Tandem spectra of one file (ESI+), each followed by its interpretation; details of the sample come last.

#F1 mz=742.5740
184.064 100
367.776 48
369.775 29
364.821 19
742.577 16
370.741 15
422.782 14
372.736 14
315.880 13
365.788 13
Ion formula probably C42H81NO7P+. Much of the strong signal is not assigned to this ion. tR 468 s.

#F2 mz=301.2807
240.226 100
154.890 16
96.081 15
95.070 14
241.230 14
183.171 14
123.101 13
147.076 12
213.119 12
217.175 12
Fragments with one fitting formula: 96.081 C6H10N+. tR 300 s.

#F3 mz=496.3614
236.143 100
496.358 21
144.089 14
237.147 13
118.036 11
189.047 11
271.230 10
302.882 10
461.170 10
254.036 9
No annotation. tR 363 s.

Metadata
Species named by the depositors: Porites
Acquired on: maXis
Method: maXis QTOF
Project: Coral Interface Metabolomics
Keywords: Coral
Repository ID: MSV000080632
